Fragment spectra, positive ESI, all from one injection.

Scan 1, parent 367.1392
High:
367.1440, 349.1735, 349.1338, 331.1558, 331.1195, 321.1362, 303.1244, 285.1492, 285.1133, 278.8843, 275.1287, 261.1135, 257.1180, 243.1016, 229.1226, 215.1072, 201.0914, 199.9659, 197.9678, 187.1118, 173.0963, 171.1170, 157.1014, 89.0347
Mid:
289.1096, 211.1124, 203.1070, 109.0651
Fragments with one fitting formula: 171.1170 C13H15+, 157.1014 C12H13+, 109.0651 C7H9O+. No formula scored well. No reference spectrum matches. Observed at 48 s.

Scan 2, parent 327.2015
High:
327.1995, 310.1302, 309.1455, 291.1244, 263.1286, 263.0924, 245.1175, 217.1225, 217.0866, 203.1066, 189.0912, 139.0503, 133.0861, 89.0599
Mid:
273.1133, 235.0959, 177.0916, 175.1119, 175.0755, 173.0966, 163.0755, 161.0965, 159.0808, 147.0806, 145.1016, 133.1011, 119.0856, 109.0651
[M+H]+ of C14H30O8; best candidate, uncertain: heptaethylene glycol, OCCOCCOCCOCCOCCOCCOCCO. Observed at 47 s.

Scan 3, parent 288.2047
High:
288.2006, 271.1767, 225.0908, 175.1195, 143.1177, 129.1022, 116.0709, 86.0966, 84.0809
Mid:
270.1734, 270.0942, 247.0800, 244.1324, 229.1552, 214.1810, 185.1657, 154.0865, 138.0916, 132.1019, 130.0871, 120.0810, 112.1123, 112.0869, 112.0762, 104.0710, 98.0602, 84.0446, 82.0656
Fragments with one fitting formula: 143.1177 C7H15N2O+, 138.0916 C8H12NO+, 129.1022 C6H13N2O+, 120.0810 C8H10N+, 112.1123 C7H14N+, 112.0869 C5H10N3+, 112.0762 C6H10NO+, 98.0602 C5H8NO+, 86.0966 C5H12N+, 84.0809 C5H10N+, 84.0446 C4H6NO+, 82.0656 C5H8N+. Possible markers: 120.0810 (phenylalanine immonium), 86.0966 (leucine or isoleucine immonium), 84.0809 (lysine or pipecolate immonium). No formula scored well. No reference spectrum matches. Observed at 33 s.

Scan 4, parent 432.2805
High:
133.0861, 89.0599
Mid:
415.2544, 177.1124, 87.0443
Likely Nonaethylene glycol, OCCOCCOCCOCCOCCOCCOCCOCCOCCO (C18H38O10, [M+NH4]+). (p = 0.88). Observed at 45 s.
Peaks: 415.2544: C18H39O10+ | 177.1124: C8H17O4+ (piece *CCOCCOCCOCCO) | 133.0861: C6H13O3+ (piece *CCOCCOCCO) | 89.0599: C4H9O2+ (piece *CCOCCO) | 87.0443: C4H7O2+
Chance of each structure for C18H38O10 [M+NH4]+: Nonaethylene glycol, OCCOCCOCCOCCOCCOCCOCCOCCOCCO, p=0.88 | none of these, p=0.12

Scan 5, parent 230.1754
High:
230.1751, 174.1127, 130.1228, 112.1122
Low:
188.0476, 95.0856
Likely Icaridin, CCC(C)OC(=O)N1CCCCC1CCO (C12H23NO3, [M+H]+). Likely class: Piperidines. (p = 0.81). Observed at 51 s.
Peaks: 230.1751: C12H24NO3+ (precursor) | 174.1127: C8H16NO3+ (piece *OC(=O)N1CCCCC1CCO) | 130.1228: C7H16NO+ (piece *N1CCCCC1CCO) | 112.1122: C7H14N+
Chance of each structure for C12H23NO3 [M+H]+: Icaridin, CCC(C)OC(=O)N1CCCCC1CCO, p=0.81 | none of these, p=0.19

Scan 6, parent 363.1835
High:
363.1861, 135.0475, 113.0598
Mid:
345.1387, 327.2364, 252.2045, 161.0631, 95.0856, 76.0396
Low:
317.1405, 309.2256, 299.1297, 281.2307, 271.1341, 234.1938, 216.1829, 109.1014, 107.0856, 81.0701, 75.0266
Fragments with one fitting formula: 113.0598 C6H9O2+, 95.0856 C7H11+, 76.0396 C2H6NO2+. No formula scored well. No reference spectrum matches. Observed at 52 s.

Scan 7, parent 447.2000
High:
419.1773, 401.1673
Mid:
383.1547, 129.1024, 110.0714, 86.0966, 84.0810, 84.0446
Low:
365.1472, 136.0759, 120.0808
Fragments with one fitting formula: 129.1024 C6H13N2O+, 110.0714 C5H8N3+, 86.0966 C5H12N+, 84.0810 C5H10N+, 84.0446 C4H6NO+. No formula scored well. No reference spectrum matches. Observed at 30 s.

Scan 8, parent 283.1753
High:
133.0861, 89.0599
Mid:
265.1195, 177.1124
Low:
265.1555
Likely Hexaethylene glycol, OCCOCCOCCOCCOCCOCCO (C12H26O7, [M+H]+). (p = 0.83). Observed at 45 s.
Peaks: 177.1124: C8H17O4+ (piece *CCOCCOCCOCCO) | 133.0861: C6H13O3+ (piece *CCOCCOCCO) | 89.0599: C4H9O2+ (piece *CCOCCO)
Chance of each structure for C12H26O7 [M+H]+: Hexaethylene glycol, OCCOCCOCCOCCOCCOCCO, p=0.83 | none of these, p=0.17

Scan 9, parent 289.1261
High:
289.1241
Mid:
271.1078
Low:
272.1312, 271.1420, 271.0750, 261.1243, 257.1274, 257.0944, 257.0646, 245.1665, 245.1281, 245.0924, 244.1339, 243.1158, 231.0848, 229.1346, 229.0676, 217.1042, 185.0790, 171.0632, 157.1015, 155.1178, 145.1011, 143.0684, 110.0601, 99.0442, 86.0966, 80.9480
Losses from the precursor: C6H10O4 to 143.0684. Fragments with one fitting formula: 157.1015 C12H13+, 155.1178 C8H15N2O+, 145.1011 C11H13+, 110.0601 C6H8NO+, 99.0442 C5H7O2+, 86.0966 C5H12N+. No formula scored well. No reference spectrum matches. Observed at 39 s.

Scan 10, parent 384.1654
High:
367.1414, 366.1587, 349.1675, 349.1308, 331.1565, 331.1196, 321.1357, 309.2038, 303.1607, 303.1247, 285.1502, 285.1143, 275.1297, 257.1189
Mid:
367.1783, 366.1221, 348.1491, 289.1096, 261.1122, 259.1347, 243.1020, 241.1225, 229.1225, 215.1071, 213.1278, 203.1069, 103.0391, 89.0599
Ion formula C18H26NO8+; adduct and structure open. Another ion of the same compound would help confirm this. Observed at 50 s.

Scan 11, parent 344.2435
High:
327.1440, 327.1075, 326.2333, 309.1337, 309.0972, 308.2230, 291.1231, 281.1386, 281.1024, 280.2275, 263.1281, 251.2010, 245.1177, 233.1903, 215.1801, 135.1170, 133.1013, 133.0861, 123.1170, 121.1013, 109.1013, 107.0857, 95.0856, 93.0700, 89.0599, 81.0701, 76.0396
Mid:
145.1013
C18H34NO5+; most likely C18H33NO5 as [M+H]+. No structure assigned. Likely class: Carboxylic acids and derivatives. (p = 0.86). Observed at 51 s.
Peaks: 326.2333: C18H32NO4+ | 308.2230: C18H30NO3+ | 280.2275: C17H30NO2+ | 251.2010: C16H27O2+ | 233.1903: C16H25O+ | 215.1801: C16H23+ | 145.1013: C11H13+ | 135.1170: C10H15+ | 133.1013: C10H13+ | 123.1170: C9H15+ | 109.1013: C8H13+ | 107.0857: C8H11+ | 95.0856: C7H11+ | 93.0700: C7H9+ | 81.0701: C6H9+ | 76.0396: C2H6NO2+
Chance of each structure for C18H33NO5 [M+H]+: O=C(O)CNC(=O)CCCCCCCCC(=O)CCCCCCO (in silico), p=0.12 | 16-(carboxymethylamino)-16-oxohexadecanoic acid, O=C(O)CCCCCCCCCCCCCCC(=O)NCC(=O)O (in silico), p=0.03 | none of these, p=0.85

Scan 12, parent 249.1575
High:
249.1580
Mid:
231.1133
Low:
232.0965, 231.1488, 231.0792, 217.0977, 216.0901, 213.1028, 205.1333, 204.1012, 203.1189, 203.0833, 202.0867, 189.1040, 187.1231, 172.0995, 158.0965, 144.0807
Ion formula C12H22N2NaO2+; adduct and structure open. Another ion of the same compound would help confirm this. Observed at 39 s.

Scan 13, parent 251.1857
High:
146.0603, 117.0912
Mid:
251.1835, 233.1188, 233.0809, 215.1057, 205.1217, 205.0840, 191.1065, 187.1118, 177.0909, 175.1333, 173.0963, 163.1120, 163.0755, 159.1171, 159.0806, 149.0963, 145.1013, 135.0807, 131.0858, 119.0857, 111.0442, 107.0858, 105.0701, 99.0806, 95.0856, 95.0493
C12H27O5+; most likely C12H26O5 as [M+H]+. No structure assigned. Observed at 54 s.

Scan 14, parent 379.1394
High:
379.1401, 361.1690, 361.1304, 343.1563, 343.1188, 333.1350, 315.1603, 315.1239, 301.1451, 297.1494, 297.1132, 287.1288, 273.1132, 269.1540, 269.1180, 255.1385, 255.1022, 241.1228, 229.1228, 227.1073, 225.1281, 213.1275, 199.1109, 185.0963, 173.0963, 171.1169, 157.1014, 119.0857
Best ion formula, uncertain: C19H23O8+. (p = 0.55). Observed at 52 s.
Peaks: 379.1401: C19H23O8+ (precursor) | 343.1188: C19H19O6+ | 315.1239: C18H19O5+ | 297.1132: C18H17O4+ | 287.1288: C17H19O4+ | 273.1132: C16H17O4+ | 269.1180: C17H17O3+ | 255.1385: C17H19O2+ | 255.1022: C16H15O3+ | 241.1228: C16H17O2+ | 229.1228: C15H17O2+ | 227.1073: C15H15O2+ | 225.1281: C16H17O+ | 213.1275: C15H17O+ | 185.0963: C13H13O+ | 173.0963: C12H13O+ | 171.1169: C13H15+ | 157.1014: C12H13+ | 119.0857: C9H11+

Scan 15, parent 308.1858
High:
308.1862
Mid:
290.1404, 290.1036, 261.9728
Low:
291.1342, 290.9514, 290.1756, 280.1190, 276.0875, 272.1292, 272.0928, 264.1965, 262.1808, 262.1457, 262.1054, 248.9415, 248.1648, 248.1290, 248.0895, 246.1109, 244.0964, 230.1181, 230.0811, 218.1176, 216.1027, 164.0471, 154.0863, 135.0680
Best ion formula, uncertain: C17H26NO4+. Observed at 44 s.

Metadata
Source given for the study: environmental samples
Instrument: Q Exactive
Preparation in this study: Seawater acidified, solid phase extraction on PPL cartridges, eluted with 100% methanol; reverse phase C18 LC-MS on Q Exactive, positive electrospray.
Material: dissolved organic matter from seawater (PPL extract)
Extract: solid phase extraction (PPL), methanol
Method: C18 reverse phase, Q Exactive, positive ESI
Project: Lab ETNP 2017 and 2018
Tags: DOM, marine metabolomes
Repository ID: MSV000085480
